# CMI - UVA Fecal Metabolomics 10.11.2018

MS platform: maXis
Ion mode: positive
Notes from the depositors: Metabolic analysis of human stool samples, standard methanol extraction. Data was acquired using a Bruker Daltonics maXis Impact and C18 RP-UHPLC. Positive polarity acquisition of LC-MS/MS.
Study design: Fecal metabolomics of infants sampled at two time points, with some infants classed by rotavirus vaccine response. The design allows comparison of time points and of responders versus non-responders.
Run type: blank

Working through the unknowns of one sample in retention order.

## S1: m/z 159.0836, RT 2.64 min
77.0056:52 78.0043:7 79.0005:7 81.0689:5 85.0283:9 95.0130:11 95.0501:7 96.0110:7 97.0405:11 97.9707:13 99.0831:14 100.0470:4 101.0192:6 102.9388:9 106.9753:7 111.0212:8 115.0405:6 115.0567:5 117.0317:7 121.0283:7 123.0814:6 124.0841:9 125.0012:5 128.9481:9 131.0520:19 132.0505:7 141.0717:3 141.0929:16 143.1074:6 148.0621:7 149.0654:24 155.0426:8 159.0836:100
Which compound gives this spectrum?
Composition C8H15OS+; not identified further. This scan alone may not settle the call.

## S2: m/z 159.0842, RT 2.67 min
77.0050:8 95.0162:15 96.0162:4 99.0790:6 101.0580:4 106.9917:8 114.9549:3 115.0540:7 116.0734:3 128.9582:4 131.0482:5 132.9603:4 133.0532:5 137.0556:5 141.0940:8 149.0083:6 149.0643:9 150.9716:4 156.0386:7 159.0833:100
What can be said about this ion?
Composition C8H15OS+; not identified further. This scan alone may not settle the call.

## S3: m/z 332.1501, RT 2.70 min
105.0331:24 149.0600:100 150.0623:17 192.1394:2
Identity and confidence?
[M+NH4]+ of C18H18O5, probably Diethylene glycol dibenzoate, O=C(OCCOCCOC(=O)c1ccccc1)c1ccccc1. This scan alone may not settle the call.
Assigned peaks: 149.0600 C9H9O2+ (piece *CCOC(=O)c1ccccc1); 105.0331 C7H5O+ benzoyl
Possible structures for C18H18O5 [M+NH4]+ (probability): Diethylene glycol dibenzoate, O=C(OCCOCCOC(=O)c1ccccc1)c1ccccc1: 74%; 1-(1-benzoyloxyethoxy)ethyl benzoate, CC(OC(=O)c1ccccc1)OC(C)OC(=O)c1ccccc1: 3%; other: 23%
